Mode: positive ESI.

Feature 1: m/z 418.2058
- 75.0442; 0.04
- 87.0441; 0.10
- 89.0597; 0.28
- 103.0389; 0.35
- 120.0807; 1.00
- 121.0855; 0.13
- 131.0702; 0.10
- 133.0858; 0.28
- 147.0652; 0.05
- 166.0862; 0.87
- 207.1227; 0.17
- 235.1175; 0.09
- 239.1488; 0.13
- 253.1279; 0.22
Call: Candidate ion formulas, none certain: C19H32NO9+, score 0.53. The first would be C19H28O9 as [M+NH4]+. If C19H32NO9+: main product ions: 253.1279 C10H21O7+, 239.1488 C10H23O6+, 235.1175 C10H19O6+, 207.1227 C9H19O5+, 166.0862 C9H12NO2+, 147.0652 C6H11O4+, 131.0702 C6H11O3+, 103.0389 C4H7O3+, 89.0597 C4H9O2+, 87.0441 C4H7O2+, 75.0442 C3H7O2+. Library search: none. It comes off at 0.5 min.

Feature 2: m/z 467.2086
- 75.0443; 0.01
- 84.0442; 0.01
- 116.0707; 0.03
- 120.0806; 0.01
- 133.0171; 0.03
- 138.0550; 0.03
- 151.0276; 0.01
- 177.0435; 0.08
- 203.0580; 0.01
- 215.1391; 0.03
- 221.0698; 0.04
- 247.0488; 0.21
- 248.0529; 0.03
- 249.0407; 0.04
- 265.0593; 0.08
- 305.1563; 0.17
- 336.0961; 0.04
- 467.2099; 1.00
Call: Ion formula C18H36NaO12+; adduct and structure open. Another ion of the same compound would help confirm this. It comes off at 0.6 min.

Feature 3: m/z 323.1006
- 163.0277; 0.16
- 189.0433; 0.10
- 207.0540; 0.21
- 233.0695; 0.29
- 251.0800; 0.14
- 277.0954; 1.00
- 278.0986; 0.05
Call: Reads as metal adduct ion. Estimated probability 0.51. It comes off at 0.6 min.

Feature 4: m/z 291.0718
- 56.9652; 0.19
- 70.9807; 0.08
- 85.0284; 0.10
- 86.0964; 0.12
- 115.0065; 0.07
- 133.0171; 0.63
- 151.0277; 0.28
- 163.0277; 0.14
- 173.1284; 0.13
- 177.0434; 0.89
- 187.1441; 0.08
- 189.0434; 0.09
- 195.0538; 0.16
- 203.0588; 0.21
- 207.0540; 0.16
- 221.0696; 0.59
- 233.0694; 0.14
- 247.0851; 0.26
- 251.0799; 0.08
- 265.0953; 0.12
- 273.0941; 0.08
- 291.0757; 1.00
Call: Probably not a sample metabolite as such: calcium adduct ion, CaC8H20O7Na+. Estimated probability 0.58. It comes off at 0.6 min.

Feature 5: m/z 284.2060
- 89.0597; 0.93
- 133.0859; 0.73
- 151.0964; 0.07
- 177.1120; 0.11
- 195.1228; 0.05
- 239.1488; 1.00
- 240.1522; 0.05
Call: Tentatively 3,6,9,12,15-Pentaoxaheptadecan-1-ol, CCOCCOCCOCCOCCOCCO (C12H26O6, [M+NH4]+). Class: Organooxygen compounds. Estimated probability 0.55. It comes off at 0.6 min.
Peaks: 89.0597 = C4H9O2+; 151.0964 = C6H15O4+; 195.1228 = C8H19O5+; 239.1488 = C10H23O6+
Ranked candidates for C12H26O6 [M+NH4]+: 3,6,9,12,15-Pentaoxaheptadecan-1-ol, CCOCCOCCOCCOCCOCCO 55%; something else 45%

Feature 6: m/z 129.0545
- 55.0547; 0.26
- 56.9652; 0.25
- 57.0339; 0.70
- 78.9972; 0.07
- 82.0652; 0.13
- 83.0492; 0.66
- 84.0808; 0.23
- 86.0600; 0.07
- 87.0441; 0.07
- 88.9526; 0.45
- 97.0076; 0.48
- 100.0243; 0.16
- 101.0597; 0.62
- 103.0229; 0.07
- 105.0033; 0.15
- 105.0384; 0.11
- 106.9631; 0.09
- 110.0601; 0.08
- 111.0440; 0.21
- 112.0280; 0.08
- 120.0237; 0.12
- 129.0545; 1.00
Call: Losses from the precursor: H2O to 111.0440, CO to 101.0597, CH2O2 to 83.0492, C2H2O3 to 55.0547. Fragments with one fitting formula: 111.0440 C6H7O2+, 101.0597 C5H9O2+, 87.0441 C4H7O2+, 83.0492 C5H7O+, 57.0339 C3H5O+, 55.0547 C4H7+. Formula: undetermined. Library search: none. It comes off at 0.6 min.

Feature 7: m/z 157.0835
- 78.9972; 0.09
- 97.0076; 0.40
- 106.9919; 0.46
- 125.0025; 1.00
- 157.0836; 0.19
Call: Ion formula probably C6H14NaO3+. A better scan would help confirm this. Some main peaks are unassigned, so the spectrum may be mixed. It comes off at 0.6 min.

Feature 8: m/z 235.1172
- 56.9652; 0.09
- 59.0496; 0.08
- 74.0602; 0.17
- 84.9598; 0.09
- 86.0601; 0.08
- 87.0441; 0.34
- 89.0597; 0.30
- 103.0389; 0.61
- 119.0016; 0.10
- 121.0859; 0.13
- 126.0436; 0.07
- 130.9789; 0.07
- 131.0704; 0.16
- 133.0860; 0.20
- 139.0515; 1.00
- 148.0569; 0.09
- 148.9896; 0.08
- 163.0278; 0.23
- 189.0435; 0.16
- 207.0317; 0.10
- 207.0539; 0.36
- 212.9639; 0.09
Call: Ion formula probably C10H19O6+. A better scan would help confirm this. It comes off at 0.6 min.

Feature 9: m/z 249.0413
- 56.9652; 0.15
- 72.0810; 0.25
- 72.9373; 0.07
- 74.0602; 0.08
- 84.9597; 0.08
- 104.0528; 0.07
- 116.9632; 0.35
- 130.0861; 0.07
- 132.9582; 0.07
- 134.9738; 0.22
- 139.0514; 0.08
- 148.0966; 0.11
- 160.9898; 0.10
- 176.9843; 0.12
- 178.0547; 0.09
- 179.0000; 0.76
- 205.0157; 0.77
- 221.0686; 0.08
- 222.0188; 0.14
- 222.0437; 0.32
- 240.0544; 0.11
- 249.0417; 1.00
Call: Formula: undetermined. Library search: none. It comes off at 0.5 min.

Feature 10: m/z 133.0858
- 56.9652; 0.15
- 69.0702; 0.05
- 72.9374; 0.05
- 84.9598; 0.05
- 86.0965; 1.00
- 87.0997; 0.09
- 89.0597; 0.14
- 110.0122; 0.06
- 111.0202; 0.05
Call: Fragments with one fitting formula: 89.0597 C4H9O2+, 69.0702 C5H9+. Formula: undetermined. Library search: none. It comes off at 0.6 min.

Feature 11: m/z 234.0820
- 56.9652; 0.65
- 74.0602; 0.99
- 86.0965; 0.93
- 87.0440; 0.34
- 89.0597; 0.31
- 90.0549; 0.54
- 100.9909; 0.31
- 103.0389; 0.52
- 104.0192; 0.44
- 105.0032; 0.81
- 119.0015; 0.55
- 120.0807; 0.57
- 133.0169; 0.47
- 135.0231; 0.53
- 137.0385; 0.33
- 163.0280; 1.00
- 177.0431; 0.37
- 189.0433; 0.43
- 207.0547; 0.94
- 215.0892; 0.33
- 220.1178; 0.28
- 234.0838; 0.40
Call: Formula: undetermined. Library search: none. It comes off at 0.5 min.

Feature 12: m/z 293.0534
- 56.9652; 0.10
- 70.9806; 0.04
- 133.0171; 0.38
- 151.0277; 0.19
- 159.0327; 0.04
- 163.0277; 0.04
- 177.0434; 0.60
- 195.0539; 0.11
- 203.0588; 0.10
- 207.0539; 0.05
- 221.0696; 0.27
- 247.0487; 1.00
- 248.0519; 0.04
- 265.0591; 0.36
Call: Probably not a sample metabolite as such: calcium adduct ion, CaC9H17O8+. Estimated probability 0.74. It comes off at 0.5 min.

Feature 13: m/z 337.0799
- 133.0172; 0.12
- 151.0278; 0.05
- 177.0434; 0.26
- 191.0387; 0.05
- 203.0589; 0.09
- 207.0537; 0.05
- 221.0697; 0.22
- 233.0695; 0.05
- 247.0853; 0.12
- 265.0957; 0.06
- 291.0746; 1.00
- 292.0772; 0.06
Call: Reads as metal adduct ion. Estimated probability 0.57. It comes off at 0.6 min.

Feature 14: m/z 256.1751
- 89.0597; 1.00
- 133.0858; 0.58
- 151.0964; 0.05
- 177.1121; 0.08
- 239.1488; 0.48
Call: Likely pentaethylene glycol, OCCOCCOCCOCCOCCO or a close isomer (C10H22O6, [M+NH4]+). Estimated probability 0.75. It comes off at 0.6 min.
Peaks: 89.0597 = C4H9O2+; 151.0964 = C6H15O4+; 177.1121 = C8H17O4+; 239.1488 = C10H23O6+
Ranked candidates for C10H22O6 [M+NH4]+: pentaethylene glycol, OCCOCCOCCOCCOCCO 46%; something else 54%

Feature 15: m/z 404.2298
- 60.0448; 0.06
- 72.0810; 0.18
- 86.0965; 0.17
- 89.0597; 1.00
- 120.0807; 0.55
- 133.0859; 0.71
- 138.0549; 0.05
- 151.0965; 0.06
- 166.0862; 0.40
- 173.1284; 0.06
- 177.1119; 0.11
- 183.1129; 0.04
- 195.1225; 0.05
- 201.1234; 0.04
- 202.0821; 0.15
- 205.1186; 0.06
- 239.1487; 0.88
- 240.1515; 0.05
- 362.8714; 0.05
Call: Fragments with one fitting formula: 173.1284 C8H17N2O2+, 138.0549 C7H8NO2+, 120.0807 C8H10N+, 89.0597 C4H9O2+, 86.0965 C5H12N+, 72.0810 C4H10N+, 60.0448 C2H6NO+. Possible markers: 120.0807 (phenylalanine immonium), 89.0597 (polyethylene glycol unit), 86.0965 (leucine or isoleucine immonium). Formula: undetermined. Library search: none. It comes off at 0.6 min.

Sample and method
Species: Homo sapiens
Acquired on: Q Exactive
Study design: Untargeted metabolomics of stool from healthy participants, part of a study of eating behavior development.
Extract: ethanol-water (9:1)
Method: C18 RP-UHPLC, Q Exactive, positive mode
Clinical group: healthy
Material: stool
Data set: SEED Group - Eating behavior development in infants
